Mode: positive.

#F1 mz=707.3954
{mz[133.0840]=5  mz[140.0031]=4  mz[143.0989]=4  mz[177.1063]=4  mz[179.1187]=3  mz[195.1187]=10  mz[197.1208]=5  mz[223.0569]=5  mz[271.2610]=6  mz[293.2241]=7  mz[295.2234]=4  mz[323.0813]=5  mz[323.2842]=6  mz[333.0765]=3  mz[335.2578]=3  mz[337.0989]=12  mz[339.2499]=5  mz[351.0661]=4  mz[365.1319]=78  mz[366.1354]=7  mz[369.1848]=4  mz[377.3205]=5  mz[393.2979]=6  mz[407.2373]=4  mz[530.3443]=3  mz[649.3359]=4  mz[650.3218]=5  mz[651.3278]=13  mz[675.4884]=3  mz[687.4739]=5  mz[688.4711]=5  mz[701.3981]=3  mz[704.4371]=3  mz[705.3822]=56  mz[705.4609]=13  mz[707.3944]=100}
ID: Best ion formula, uncertain: C36H60NaO12+. Eluted at 9.0 min.

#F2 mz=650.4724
{mz[337.1020]=100[C13H22O8P+]  mz[338.1053]=19  mz[365.1336]=6}
ID: Best ion formula, uncertain: C34H69NO8P+. This scan alone may not settle the call. (p = 0.76). Eluted at 9.1 min.

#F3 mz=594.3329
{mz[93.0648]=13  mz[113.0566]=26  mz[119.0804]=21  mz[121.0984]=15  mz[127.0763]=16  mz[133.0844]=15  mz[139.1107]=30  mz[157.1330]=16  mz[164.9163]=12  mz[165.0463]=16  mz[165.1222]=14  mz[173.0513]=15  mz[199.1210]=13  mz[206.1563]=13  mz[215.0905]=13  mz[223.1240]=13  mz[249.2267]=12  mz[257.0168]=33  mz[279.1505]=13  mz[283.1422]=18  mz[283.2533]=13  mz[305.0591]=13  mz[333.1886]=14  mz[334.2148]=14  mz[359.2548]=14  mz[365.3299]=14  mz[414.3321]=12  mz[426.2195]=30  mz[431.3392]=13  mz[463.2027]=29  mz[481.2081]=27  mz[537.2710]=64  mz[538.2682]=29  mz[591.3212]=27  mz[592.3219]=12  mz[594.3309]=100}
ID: By mass alone: 165.1222 C6H17N2O3+, 119.0804 C4H11N2O2+. Eluted at 9.1 min.

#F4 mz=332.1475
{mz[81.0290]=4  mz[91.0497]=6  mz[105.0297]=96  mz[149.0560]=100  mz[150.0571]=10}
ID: The ion is C18H22NO5+. This scan alone may not settle the call. Much of the strong signal is not assigned to this ion. Eluted at 9.1 min.

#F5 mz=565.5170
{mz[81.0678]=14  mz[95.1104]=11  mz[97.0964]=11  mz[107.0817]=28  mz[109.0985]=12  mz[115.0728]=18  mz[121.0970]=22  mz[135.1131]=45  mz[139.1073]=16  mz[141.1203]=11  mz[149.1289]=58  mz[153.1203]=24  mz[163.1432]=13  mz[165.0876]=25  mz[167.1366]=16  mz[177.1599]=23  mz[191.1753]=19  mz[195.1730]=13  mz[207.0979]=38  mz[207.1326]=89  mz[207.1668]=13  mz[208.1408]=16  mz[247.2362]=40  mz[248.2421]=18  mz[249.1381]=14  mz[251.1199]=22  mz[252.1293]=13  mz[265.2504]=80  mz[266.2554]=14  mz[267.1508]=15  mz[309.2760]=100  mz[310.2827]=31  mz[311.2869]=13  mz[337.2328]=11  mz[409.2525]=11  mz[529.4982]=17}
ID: Best ion formula, uncertain: C36H69O4+. This scan alone may not settle the call. Much of the strong signal is not assigned to this ion. Eluted at 9.0 min.

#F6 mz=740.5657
{mz[85.0586]=9  mz[115.0727]=10  mz[117.0866]=16  mz[157.1202]=9  mz[161.1291]=12  mz[165.1562]=9  mz[171.1339]=12  mz[177.1101]=17  mz[181.1180]=10  mz[199.1054]=11  mz[231.2074]=13  mz[243.2135]=36  mz[260.2334]=61  mz[265.1697]=9  mz[278.2393]=34  mz[291.2280]=9  mz[300.2875]=24[C18H38NO2+]  mz[301.2870]=11[C22H37+]  mz[309.1264]=10  mz[309.2739]=9  mz[311.2919]=100[C20H39O2+]  mz[334.2423]=12  mz[338.2996]=9  mz[361.0761]=10  mz[380.3401]=10  mz[383.2594]=11[C28H33N+•]  mz[391.0766]=10  mz[396.3445]=31[C24H46NO3+]  mz[483.3157]=9  mz[505.3438]=9  mz[542.4844]=21[C40H62+•]  mz[544.5106]=15  mz[560.4974]=29  mz[561.5124]=17[C36H67NO3+•]  mz[722.5464]=19  mz[737.5122]=10}
ID: A weak lead: HexCer 36:3;O3, C42H77NO9, [M+H]+. (p = 0.57). Eluted at 9.3 min.

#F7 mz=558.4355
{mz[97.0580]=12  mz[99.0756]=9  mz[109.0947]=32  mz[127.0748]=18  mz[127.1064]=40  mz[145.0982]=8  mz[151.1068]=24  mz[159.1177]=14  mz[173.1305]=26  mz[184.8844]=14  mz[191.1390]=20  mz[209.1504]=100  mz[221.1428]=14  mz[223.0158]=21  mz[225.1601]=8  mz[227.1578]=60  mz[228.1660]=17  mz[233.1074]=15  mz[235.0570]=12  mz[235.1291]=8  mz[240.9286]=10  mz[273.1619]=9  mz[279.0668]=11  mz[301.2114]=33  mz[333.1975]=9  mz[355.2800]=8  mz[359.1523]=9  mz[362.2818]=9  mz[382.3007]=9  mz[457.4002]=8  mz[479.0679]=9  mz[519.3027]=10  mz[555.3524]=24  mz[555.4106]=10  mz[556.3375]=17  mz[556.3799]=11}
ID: Best ion formula, uncertain: C31H60NO7+. This scan alone may not settle the call. Much of the strong signal is not assigned to this ion. Eluted at 8.9 min.

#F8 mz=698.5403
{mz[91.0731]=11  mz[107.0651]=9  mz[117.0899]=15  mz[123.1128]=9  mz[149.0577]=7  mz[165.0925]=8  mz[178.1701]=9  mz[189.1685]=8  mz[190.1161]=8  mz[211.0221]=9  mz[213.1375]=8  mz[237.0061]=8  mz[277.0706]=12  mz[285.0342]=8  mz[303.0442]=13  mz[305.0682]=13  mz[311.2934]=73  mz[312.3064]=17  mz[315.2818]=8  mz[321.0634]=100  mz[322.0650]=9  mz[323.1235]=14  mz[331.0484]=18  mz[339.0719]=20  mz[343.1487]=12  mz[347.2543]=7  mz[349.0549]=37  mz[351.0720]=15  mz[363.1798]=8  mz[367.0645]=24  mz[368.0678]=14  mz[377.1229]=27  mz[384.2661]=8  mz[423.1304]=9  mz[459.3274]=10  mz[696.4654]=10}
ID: Best ion formula, uncertain: C36H76NO11+. Eluted at 9.4 min.

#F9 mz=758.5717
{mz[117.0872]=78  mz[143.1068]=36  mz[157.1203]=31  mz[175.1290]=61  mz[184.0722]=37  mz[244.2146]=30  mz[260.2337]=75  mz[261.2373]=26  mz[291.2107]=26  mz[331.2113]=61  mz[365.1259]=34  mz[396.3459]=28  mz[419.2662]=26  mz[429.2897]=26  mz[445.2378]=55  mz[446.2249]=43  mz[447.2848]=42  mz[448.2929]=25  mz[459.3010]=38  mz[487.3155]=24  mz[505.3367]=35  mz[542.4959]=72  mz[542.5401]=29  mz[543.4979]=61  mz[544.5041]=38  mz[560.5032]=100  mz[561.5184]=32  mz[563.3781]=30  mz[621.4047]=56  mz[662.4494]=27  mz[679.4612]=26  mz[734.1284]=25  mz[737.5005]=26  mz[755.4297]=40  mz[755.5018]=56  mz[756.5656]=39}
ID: The ion is C42H81NO8P+. This scan alone may not settle the call. Eluted at 9.4 min.

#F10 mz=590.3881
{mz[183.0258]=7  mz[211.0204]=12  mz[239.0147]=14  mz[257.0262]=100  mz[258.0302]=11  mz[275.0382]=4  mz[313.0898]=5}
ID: Best ion formula, uncertain: C30H56NO10+. Eluted at 9.1 min.

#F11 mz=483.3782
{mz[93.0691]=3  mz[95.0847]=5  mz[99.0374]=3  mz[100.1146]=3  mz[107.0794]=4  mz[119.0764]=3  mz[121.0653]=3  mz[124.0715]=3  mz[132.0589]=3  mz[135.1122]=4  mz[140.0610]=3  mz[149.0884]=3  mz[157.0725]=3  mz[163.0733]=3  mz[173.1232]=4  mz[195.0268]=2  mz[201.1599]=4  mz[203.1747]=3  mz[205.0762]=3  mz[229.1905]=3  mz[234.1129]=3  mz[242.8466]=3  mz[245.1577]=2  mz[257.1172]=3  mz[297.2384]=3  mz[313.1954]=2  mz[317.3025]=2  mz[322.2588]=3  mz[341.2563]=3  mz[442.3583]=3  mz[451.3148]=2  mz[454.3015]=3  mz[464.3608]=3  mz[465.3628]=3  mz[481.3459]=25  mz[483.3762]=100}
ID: By mass alone: 135.1122 C5H15N2O2+, 95.0847 C7H11+, 93.0691 C7H9+. Eluted at 8.9 min.

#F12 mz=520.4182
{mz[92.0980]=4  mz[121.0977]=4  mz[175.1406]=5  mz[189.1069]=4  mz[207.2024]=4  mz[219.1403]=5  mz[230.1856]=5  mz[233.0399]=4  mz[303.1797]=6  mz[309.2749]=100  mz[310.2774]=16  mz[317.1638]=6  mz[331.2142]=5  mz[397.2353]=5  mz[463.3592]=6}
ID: Best ion formula, uncertain: C28H58NO7+. This scan alone may not settle the call. Eluted at 9.0 min.

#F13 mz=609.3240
{mz[83.0818]=4  mz[99.0415]=4[C3H8NaO2+]  mz[121.0925]=4  mz[123.0741]=4  mz[123.1135]=5  mz[145.0906]=4  mz[149.1275]=6[C6H17N2O2+]  mz[151.1111]=4[C10H15O+]  mz[163.1454]=6  mz[173.1261]=5  mz[174.1387]=4  mz[187.1459]=5  mz[263.1188]=4  mz[293.2024]=6  mz[308.1689]=4[C13H26NO7+]  mz[309.2761]=30[C18H38NaO2+]  mz[310.2823]=10  mz[327.2252]=57  mz[328.2249]=19  mz[395.3587]=21  mz[396.3662]=8  mz[407.2073]=5  mz[413.3705]=18  mz[414.3837]=5  mz[423.1935]=4[C29H27O3+]  mz[432.3881]=4  mz[479.1909]=6  mz[479.2578]=14[C22H38N3NaO7+•]  mz[480.2544]=12  mz[497.1921]=16  mz[507.2675]=4[C29H40NaO6+]  mz[508.2591]=5  mz[553.2620]=32[C27H38N4NaO7+ (loss of C4H8)]  mz[554.2640]=13  mz[607.3350]=4  mz[609.3232]=100[C31H46N4NaO7+ (precursor)]}
ID: Best ion formula, uncertain: C31H46N4NaO7+. (p = 0.53). Eluted at 9.0 min.

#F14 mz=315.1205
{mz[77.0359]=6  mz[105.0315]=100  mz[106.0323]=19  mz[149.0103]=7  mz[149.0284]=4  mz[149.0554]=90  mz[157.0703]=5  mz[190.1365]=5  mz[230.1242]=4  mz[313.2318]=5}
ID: The ion is C18H19O5+. This scan alone may not settle the call. Much of the strong signal is not assigned to this ion. Eluted at 9.1 min.

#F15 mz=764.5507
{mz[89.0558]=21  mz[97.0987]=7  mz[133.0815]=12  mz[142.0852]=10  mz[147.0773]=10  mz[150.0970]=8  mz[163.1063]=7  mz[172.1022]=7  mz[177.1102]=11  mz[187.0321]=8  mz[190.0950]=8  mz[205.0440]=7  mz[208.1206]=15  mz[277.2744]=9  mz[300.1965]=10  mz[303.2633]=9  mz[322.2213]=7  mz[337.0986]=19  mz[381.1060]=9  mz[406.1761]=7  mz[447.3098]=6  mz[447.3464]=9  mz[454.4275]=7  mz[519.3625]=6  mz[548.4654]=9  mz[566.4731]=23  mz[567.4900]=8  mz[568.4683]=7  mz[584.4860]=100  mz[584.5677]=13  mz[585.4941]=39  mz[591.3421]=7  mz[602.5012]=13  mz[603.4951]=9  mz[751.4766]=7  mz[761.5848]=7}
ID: Neutral losses: C6H10O5 to 602.5012, C6H12O6 to 584.4860. Eluted at 9.3 min.

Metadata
Source: Homo sapiens
Mass spectrometer: maXis
Study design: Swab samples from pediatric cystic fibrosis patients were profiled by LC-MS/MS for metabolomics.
Clinical group: pediatric cystic fibrosis
Method: maXis LC-MS/MS
Project: Pediatric CF samples
